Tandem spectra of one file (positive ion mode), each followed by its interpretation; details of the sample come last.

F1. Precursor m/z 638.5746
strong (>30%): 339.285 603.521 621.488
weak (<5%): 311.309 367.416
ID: Tentative composition C39H76NO5+. Much of the strong signal is not assigned to this ion. Observed at 23.5 min.

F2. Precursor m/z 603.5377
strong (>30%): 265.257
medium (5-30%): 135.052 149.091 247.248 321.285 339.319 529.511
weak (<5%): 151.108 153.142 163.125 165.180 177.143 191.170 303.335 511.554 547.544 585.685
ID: Tentative composition C39H71O4+. A better scan would help confirm this. Much of the strong signal is not assigned to this ion. Observed at 23.5 min.

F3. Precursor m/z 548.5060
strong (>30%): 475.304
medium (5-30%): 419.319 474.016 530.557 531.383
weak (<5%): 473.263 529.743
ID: Tentative composition C35H66NO3+. A better scan would help confirm this. Much of the strong signal is not assigned to this ion. Observed at 23.6 min.

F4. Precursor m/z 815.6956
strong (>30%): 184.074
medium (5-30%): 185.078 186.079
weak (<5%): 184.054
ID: A weak lead: SM 42:2;O2, C47H93N2O6P, [M+H]+. What was isolated is the M+2 isotope of that ion. Observed at 23.6 min.

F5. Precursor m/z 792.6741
strong (>30%): 264.270 [C18H34N+]
medium (5-30%): 252.270 [C17H34N+] 282.281 [C18H36NO+]
weak (<5%): 612.611 614.627 [C42H80NO+ loss of C6H10O6] 630.622
ID: Probably HexCer 42:2;O2, C48H91NO8, as [M+H-H2O]+. Observed at 23.6 min.

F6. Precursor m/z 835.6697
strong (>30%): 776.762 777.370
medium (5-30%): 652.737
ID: Ion formula C47H93N2NaO6P+; adduct and structure open. A better scan would help confirm this. Much of the strong signal is not assigned to this ion. Observed at 23.6 min.

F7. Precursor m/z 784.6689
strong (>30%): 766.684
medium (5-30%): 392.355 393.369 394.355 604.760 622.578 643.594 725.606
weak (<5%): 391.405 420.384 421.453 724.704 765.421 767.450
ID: Tentative composition C46H90NO8+. A better scan would help confirm this. Much of the strong signal is not assigned to this ion. Observed at 23.7 min.

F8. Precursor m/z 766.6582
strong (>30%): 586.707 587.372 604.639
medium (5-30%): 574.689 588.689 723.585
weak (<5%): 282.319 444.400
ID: Ion formula C46H88NO7+; adduct and structure open. A better scan would help confirm this. Much of the strong signal is not assigned to this ion. Observed at 23.7 min.

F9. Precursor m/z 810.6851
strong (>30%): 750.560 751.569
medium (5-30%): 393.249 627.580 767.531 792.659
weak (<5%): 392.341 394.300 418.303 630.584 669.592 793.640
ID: Tentative composition C48H92NO8+. Much of the strong signal is not assigned to this ion. Observed at 23.8 min.

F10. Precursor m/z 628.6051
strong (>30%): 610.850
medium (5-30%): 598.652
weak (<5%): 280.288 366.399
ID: Ion formula C42H78NO2+; adduct and structure open. A better scan would help confirm this. Much of the strong signal is not assigned to this ion. Observed at 23.8 min.

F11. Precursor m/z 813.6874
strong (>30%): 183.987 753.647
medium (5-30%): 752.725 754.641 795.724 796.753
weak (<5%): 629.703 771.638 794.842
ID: Tentative composition C47H94N2O6P+. A better scan would help confirm this. Observed at 23.8 min.

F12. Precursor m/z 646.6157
strong (>30%): 628.582 [C42H76O3+•]
medium (5-30%): 629.528
weak (<5%): 564.366 586.100 610.616
ID: Tentative composition C42H80NO3+. Observed at 23.8 min.

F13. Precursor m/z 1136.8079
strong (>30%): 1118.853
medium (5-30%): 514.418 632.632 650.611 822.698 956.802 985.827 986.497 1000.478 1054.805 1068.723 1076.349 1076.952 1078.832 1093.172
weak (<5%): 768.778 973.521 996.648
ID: Tentative composition C60H114NO18+. Observed at 23.9 min.

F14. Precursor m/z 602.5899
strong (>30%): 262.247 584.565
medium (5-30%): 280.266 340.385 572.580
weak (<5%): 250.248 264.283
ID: Ion formula C40H76NO2+; adduct and structure open. A better scan would help confirm this. Much of the strong signal is not assigned to this ion. Observed at 23.9 min.

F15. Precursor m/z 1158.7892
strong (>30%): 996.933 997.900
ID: Tentative composition C60H113NNaO18+. This ion alone may not settle the call. Observed at 23.9 min.

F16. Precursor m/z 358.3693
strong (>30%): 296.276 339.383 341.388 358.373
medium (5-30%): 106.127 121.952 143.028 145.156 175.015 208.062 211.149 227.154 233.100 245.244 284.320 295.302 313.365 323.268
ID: Tentative composition C22H48NO2+. Observed at 23.9 min.

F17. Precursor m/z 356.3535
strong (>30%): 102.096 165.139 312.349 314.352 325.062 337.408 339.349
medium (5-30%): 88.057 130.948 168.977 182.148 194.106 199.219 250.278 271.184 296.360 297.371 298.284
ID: Tentative composition C22H46NO2+. Much of the strong signal is not assigned to this ion. Observed at 24.0 min.

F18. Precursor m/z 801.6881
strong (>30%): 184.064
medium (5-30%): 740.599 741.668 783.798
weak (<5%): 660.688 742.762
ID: Tentative composition C46H94N2O6P+. A better scan would help confirm this. Observed at 24.0 min.

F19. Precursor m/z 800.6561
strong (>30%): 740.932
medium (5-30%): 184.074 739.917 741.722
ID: Tentative composition C46H91NO7P+. Much of the strong signal is not assigned to this ion. Observed at 24.0 min.

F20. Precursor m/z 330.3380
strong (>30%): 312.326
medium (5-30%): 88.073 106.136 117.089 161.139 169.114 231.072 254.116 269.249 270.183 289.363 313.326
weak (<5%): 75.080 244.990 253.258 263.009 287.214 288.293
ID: Ion formula C20H44NO2+; adduct and structure open. Observed at 24.0 min.

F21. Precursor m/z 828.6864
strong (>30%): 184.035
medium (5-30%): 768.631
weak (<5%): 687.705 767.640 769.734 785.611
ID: Tentative composition C48H95NO7P+. A better scan would help confirm this. Observed at 24.1 min.

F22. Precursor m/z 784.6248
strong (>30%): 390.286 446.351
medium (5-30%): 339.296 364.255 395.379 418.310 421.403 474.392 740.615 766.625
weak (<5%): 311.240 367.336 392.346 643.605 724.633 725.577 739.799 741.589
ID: Tentative composition C45H87NO7P+. Observed at 24.1 min.

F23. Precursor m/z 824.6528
strong (>30%): 146.982 [C2H5NaO4P+] 619.605 [C41H79O3+] 641.592 765.581 [C43H83NaO7P+ loss of C3H9N]
medium (5-30%): 184.074 640.603 [C41H79NNaO2+ loss of C5H13O5P] 764.595 [C43H84NNaO6P+ loss of C3H8O] 824.656 [C46H92NNaO7P+ precursor]
ID: Tentative composition C46H92NNaO7P+. Likely class: Glycerophospholipids. Observed at 24.1 min.

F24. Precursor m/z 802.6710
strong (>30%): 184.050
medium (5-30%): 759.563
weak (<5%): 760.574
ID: Tentative composition C46H93NO7P+. A better scan would help confirm this. Observed at 24.2 min.

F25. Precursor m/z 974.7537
strong (>30%): 956.746 [C54H102NO12+ loss of H2O]
medium (5-30%): 403.469 542.359 632.655 665.784 691.686 802.631 812.826 824.944 840.526 889.706 891.457 892.876 893.775 906.712 916.436 932.362 940.820
ID: Probably Hex2Cer 42:1;O2, C54H103NO13, as [M+H]+. Observed at 24.2 min.

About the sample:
Source: Homo sapiens
MS platform: LTQ Orbitrap Velos
Treatment: viral protein orf10 plasmid
Strain: HEK293T
Time: 48 h
Material: cells
Project: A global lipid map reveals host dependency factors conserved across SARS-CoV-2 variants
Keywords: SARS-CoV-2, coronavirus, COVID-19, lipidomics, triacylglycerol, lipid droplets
